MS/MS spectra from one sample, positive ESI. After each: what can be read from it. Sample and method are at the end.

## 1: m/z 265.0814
above 30% of base peak	185.115 [C8H18NaO3+ loss of HPO3] 265.081 [C8H19NaO6P+ precursor]
10-30%	218.066
below 10%	72.081 88.039 89.060 [C4H9O2+] 130.050 134.045 223.094 247.132
-> [M+Na]+ of C8H19O6P; best candidate, uncertain: 2-(2-butoxyethoxy)ethyl dihydrogen phosphate, CCCCOCCOCCOP(=O)(O)O. Another ion of the same compound would help confirm this. Estimated probability 0.53. RT = 1.7 min

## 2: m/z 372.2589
above 30% of base peak	89.060 [C4H9O2+] 133.086 [C6H13O3+] 327.201 [C14H31O8+ loss of C2H7N]
10-30%	103.039 [C4H7O3+] 177.112 [C8H17O4+] 372.259 [C16H38NO8+ precursor]
below 10%	73.028 [C3H5O2+] 239.149 [C10H23O6+] 283.175 [C12H27O7+ loss of C4H11NO] 328.206
-> Likely formula C16H34O8 ([M+NH4]+, ion C16H38NO8+). Class: Organooxygen compounds. Estimated probability 0.87. RT = 1.7 min.
Possible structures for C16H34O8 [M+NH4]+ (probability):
  CCOCCOCCOCCOCCOCCOCCOCCO (30%)
  CCC(O)COCCOCCOCCOCCOCCOCCO (5%)
  not listed (65%)

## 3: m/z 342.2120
above 30% of base peak	89.060 [C4H9O2+] 103.039 [C4H7O3+] 105.033 [C7H5O+] 133.086 [C6H13O3+] 163.075 [C10H11O2+] 297.018 297.154 [C12H25O8+ loss of C2H7N]
10-30%	87.044 [C4H7O2+] 181.050 [C9H9O4+] 342.212 [C14H32NO8+ precursor]
-> Likely formula C14H28O8 ([M+NH4]+, ion C14H32NO8+). Estimated probability 0.87. RT = 1.8 min.
Possible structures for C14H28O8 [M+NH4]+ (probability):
  CCOC(=O)COCCOCCOCCOCCOCCO (12%)
  not listed (88%)

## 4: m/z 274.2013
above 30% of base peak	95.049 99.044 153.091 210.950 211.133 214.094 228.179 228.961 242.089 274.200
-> Likely formula C14H24O4 ([M+NH4]+, ion C14H28NO4+). RT = 1.8 min

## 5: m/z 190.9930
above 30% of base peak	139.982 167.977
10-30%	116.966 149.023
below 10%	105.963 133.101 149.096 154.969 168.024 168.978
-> Likely inorganic or metal-containing ion. Estimated probability 0.80. RT = 1.8 min

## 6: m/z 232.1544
above 30% of base peak	72.044 [C3H6NO+] 118.050 [C4H8NO3+] 171.113 209.076 215.979
10-30%	83.086 [C6H11+] 111.081 [C7H11O+] 137.060 [C8H9O2+ loss of C3H13NO2] 167.951 174.128
-> Ion formula probably C11H22NO4+. Estimated probability 0.74. RT = 1.8 min

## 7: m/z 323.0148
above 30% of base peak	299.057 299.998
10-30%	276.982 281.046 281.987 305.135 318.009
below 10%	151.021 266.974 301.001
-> Reads as iron adduct ion (FeC12H15N2O3S+). Estimated probability 0.56. RT = 1.8 min

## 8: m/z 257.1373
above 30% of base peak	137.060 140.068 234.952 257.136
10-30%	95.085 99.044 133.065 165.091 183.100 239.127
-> Mass differences fit H2O to 239.127, C6H10O5 to 95.085. Fragments with one fitting formula: 165.091 C10H13O2+, 137.060 C8H9O2+, 99.044 C5H7O2+, 95.085 C7H11+. RT = 1.8 min

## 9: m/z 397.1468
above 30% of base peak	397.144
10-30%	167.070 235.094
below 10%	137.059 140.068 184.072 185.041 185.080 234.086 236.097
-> Mass differences fit C6H10O5 to 235.094. Fragments with one fitting formula: 167.070 C9H11O3+. RT = 1.8 min

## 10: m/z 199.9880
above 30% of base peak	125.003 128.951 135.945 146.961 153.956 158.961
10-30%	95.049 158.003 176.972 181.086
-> Reads as iron adduct ion (FeC5H8N2O3+). Estimated probability 0.95. RT = 1.8 min

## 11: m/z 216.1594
above 30% of base peak	86.060 [C4H8NO+] 151.937 181.086 198.149 [C11H20NO2+ loss of H2O] 199.096 216.159 [C11H22NO3+ precursor]
10-30%	87.044 [C4H7O2+] 95.085 [C7H11+] 139.075 [C8H11O2+ loss of C3H11NO] 143.070 [C7H11O3+ loss of C4H11N]
-> Likely formula C11H21NO3 ([M+H]+, ion C11H22NO3+). Estimated probability 0.87. RT = 1.9 min

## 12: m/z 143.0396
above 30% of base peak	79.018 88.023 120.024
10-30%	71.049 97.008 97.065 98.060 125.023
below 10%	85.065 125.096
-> Fragments with one fitting formula: 98.060 C5H8NO+, 97.065 C6H9O+, 71.049 C4H7O+. RT = 1.9 min

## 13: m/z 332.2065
above 30% of base peak	137.060 [C8H9O2+] 149.060 [C9H9O2+] 167.070 [C9H11O3+]
below 10%	105.034 [C7H5O+] 113.060 [C6H9O2+] 150.063 275.110 288.099 297.018 308.900
-> Likely formula C16H26O6 ([M+NH4]+, ion C16H30NO6+). This scan alone may not settle the call. Estimated probability 0.72. RT = 1.9 min

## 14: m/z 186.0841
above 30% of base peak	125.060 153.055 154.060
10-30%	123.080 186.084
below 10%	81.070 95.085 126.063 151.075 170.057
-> Likely formula C9H12O4 ([M+H]+, ion C9H13O4+). The selected precursor is its M+1 isotope peak. Estimated probability 0.92. RT = 1.9 min

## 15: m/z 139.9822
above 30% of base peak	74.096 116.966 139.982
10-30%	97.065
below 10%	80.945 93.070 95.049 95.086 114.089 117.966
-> No annotation. RT = 1.9 min

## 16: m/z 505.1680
above 30% of base peak	203.052 [C6H12NaO6+] 245.138 [C12H21O5+] 505.167 [C23H30NaO11+ precursor]
10-30%	125.096 [C8H13O+] 189.111 [C9H17O4+] 325.104 [C17H18NaO5+]
below 10%	97.101 [C7H13+] 137.060 [C8H9O2+] 140.068 337.011
-> [M+Na]+ of C23H30O11; a weak lead is Hovetrichoside A, COc1cc(C(CO)C(OC2OC(CO)C(O)C(O)C2O)c2ccc(O)c(OC)c2)ccc1O or something close to it. Estimated probability 0.58. RT = 1.9 min.
Possible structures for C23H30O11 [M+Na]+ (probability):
  Hovetrichoside A, COc1cc(C(CO)C(OC2OC(CO)C(O)C(O)C2O)c2ccc(O)c(OC)c2)ccc1O (58%)
  not listed (42%)

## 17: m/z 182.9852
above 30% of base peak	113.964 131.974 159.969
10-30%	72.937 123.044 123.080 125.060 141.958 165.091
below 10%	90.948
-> Reads as iron adduct ion (FeC5H7N2O2+). This scan alone may not settle the call. Estimated probability 0.92. RT = 1.9 min

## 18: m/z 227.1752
above 30% of base peak	100.112 [C6H14N+] 209.165 [C12H21N2O+ loss of H2O] 227.175 [C12H23N2O2+ precursor]
below 10%	83.085 101.115 109.101 163.940 167.070 178.062 209.081
-> [M+H]+ of C12H22N2O2; best candidate, uncertain: 1,8-diazacyclotetradecane-2,7-dione, O=C1CCCCC(=O)NCCCCCCN1. Estimated probability 0.62. RT = 1.9 min.
Possible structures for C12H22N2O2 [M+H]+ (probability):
  1,8-diazacyclotetradecane-2,7-dione, O=C1CCCCC(=O)NCCCCCCN1 (62%)
  not listed (38%)

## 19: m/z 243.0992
above 30% of base peak	89.060 [C4H9O2+] 101.096 [C6H13O+]
10-30%	55.055 [C4H7+] 57.070 [C4H9+] 98.984 [H4O4P+] 145.122 [C8H17O2+ loss of H3PO4] 187.037 [C4H12O6P+ loss of C4H8] 243.099 [C8H20O6P+ precursor]
below 10%	73.065 [C4H9O+] 83.085 [C6H11+]
-> [M+H]+ of C8H19O6P; best candidate, uncertain: 2-(2-butoxyethoxy)ethyl dihydrogen phosphate, CCCCOCCOCCOP(=O)(O)O. Class: Organic phosphoric acids and derivatives. Estimated probability 0.67. RT = 1.9 min.
Possible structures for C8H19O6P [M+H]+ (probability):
  2-(2-butoxyethoxy)ethyl dihydrogen phosphate, CCCCOCCOCCOP(=O)(O)O (67%)
  not listed (33%)

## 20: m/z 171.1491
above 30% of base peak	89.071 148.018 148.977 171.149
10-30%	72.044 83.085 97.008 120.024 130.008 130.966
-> Ion formula C9H19N2O+; adduct and structure open. This scan alone may not settle the call. RT = 1.9 min

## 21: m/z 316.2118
above 30% of base peak	102.091 [C5H12NO+] 316.211 [C16H30NO5+ precursor]
10-30%	123.117 [C9H15+] 149.060 [C9H9O2+] 150.063
below 10%	62.060 [C2H8NO+] 87.044 [C4H7O2+] 115.039 [C5H7O3+] 194.057 197.081
-> Likely formula C16H29NO5 ([M+H]+, ion C16H30NO5+). Estimated probability 0.87. RT = 1.9 min.
Possible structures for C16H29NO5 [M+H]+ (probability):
  COC(=O)CCC(=O)OCCN1C(C)(C)CC(O)CC1(C)C (11%)
  CC1(C)CC(OC(=O)CCCC(=O)O)CC(C)(C)N1CCO (in silico) (3%)
  COC(=O)CCC(=O)OC1CC(C)(C)N(CCO)C(C)(C)C1 (in silico) (3%)
  not listed (83%)

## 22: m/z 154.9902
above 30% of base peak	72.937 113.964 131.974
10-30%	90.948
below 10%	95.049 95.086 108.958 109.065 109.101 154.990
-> Likely inorganic or metal-containing ion. Estimated probability 0.80. RT = 1.9 min

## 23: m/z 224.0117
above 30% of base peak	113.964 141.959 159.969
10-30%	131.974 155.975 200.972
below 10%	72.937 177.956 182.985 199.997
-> Reads as iron adduct ion (FeC7H10N3O2+). Estimated probability 0.86. RT = 2.0 min

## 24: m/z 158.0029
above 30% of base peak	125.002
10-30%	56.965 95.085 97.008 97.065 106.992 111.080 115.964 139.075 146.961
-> Unassigned. RT = 2.0 min

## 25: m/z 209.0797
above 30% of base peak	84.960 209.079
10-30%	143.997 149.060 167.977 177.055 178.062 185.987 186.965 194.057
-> Mass differences fit CH4O to 177.055, C2H4O2 to 149.060. RT = 2.0 min

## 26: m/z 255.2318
above 30% of base peak	57.070 [C4H9+] 81.070 [C6H9+] 83.086 [C6H11+] 95.085 [C7H11+] 183.065 185.081 202.049 211.055
10-30%	69.070 [C5H9+] 237.112
-> Ion formula C16H31O2+; adduct and structure open. Estimated probability 1.00. RT = 2.0 min

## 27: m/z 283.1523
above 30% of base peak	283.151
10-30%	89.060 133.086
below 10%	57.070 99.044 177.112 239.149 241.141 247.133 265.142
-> Mass differences fit H2O to 265.142, C2H2O to 241.141. Fragments with one fitting formula: 133.086 C6H13O3+, 99.044 C5H7O2+, 89.060 C4H9O2+, 57.070 C4H9+. RT = 2.0 min

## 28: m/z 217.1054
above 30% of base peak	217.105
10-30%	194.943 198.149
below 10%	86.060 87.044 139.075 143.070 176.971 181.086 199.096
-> Ion formula probably C9H14N4NaO+. This scan alone may not settle the call. RT = 2.0 min

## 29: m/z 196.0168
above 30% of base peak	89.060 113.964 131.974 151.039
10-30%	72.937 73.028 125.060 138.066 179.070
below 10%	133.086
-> Reads as iron adduct ion (FeC6H10N3O+). Estimated probability 0.52. RT = 2.0 min

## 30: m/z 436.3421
above 30% of base peak	149.023 [C8H5O3+]
10-30%	57.070 [C4H9+] 71.085 [C5H11+] 133.065 [C9H9O+] 137.060 [C8H9O2+] 165.091 [C10H13O2+] 167.034 [C8H7O4+] 257.139 297.020 391.195
-> [M+NH4]+ of C26H42O4; probably Diisononyl phthalate, CC(C)CCCCCCOC(=O)c1ccccc1C(=O)OCCCCCCC(C)C or a near isomer. Estimated probability 0.80. RT = 2.0 min.
Possible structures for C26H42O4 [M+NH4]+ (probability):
  Diisononyl phthalate, CC(C)CCCCCCOC(=O)c1ccccc1C(=O)OCCCCCCC(C)C (16%)
  CCCCC(CC)COC(=O)c1ccc(C(=O)OCCCCCCCC(C)C)cc1 (3%)
  not listed (81%)

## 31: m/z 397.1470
above 30% of base peak	397.144 [C17H26NaO9+ precursor]
10-30%	167.070 [C9H11O3+] 235.094 [C11H16NaO4+]
below 10%	89.060 [C4H9O2+] 140.068 184.073 185.042 [C6H10NaO5+] 185.080 [C9H13O4+] 234.086 [C11H15NaO4+•] 367.133
-> [M+Na]+ of C17H26O9; a weak lead is Dihydrosyringin, COc1cc(CCCO)cc(OC)c1OC1OC(CO)C(O)C(O)C1O or something close to it. Estimated probability 0.51. RT = 2.0 min.
Possible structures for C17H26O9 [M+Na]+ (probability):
  Dihydrosyringin, COc1cc(CCCO)cc(OC)c1OC1OC(CO)C(O)C(O)C1O (41%)
  not listed (59%)

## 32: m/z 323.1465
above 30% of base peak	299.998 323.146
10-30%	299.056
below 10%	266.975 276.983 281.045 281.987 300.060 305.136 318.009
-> Ion formula probably C15H24NaO6+. This scan alone may not settle the call. RT = 2.0 min

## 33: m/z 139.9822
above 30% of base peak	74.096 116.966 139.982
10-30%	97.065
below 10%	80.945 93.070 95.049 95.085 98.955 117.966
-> No confident match or formula. RT = 2.1 min

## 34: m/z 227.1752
above 30% of base peak	100.112 [C6H14N+] 227.175 [C12H23N2O2+ precursor]
10-30%	167.070 209.165 [C12H21N2O+ loss of H2O]
below 10%	83.086 [C6H11+] 101.115 109.101 178.062 181.951 209.081
-> [M+H]+ of C12H22N2O2; best candidate, uncertain: 1,8-diazacyclotetradecane-2,7-dione, O=C1CCCCC(=O)NCCCCCCN1. Estimated probability 0.60. RT = 2.1 min.
Possible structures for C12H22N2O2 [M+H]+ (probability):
  1,8-diazacyclotetradecane-2,7-dione, O=C1CCCCC(=O)NCCCCCCN1 (60%)
  not listed (40%)

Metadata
Source given for the study: built environment
Acquired on: Q Exactive
Run details: setting: office building; material: vinyl surface swab; surface location: floor_addIfOfficeOrLab; method: C18 positive ESI Q Exactive Plus; extract: 50% ethanol
Data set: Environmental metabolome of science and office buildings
